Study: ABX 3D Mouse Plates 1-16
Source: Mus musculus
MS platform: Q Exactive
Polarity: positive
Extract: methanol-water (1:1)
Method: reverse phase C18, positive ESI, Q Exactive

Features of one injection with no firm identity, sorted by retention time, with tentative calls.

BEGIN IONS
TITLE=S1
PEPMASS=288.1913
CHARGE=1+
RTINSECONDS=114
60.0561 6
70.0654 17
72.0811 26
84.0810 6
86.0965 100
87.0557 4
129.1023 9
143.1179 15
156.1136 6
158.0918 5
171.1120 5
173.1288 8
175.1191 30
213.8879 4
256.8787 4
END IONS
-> Best ion formula, uncertain: C13H26N3O4+. (p = 0.59).
Annotated peaks: 70.0654: C4H8N+ | 72.0811: C4H10N+ | 84.0810: C5H10N+ | 86.0965: C5H12N+ | 129.1023: C6H13N2O+ | 143.1179: C7H15N2O+ | 156.1136: C7H14N3O+ | 158.0918: C6H12N3O2+ | 171.1120: C8H15N2O2+ | 173.1288: C8H17N2O2+

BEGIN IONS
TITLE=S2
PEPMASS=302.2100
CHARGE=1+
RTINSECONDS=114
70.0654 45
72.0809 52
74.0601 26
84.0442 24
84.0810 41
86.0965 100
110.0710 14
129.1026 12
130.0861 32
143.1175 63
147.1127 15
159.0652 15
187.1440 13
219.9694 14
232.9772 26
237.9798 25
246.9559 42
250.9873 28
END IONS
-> Small ions: 110.0710 C5H8N3+, 86.0965 C5H12N+, 84.0810 C5H10N+, 84.0442 C4H6NO+, 74.0601 C3H8NO+, 72.0809 C4H10N+, 70.0654 C4H8N+.

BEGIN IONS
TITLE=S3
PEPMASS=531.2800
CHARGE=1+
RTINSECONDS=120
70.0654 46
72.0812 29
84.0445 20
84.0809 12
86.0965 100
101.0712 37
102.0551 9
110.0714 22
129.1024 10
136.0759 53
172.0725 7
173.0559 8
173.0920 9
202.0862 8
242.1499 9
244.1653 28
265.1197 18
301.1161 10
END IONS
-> Small ions: 173.0920 C7H13N2O3+, 173.0559 C6H9N2O4+, 136.0759 C8H10NO+, 129.1024 C6H13N2O+, 110.0714 C5H8N3+, 102.0551 C4H8NO2+, 101.0712 C4H9N2O+, 86.0965 C5H12N+, 84.0809 C5H10N+, 84.0445 C4H6NO+, 72.0812 C4H10N+, 70.0654 C4H8N+.
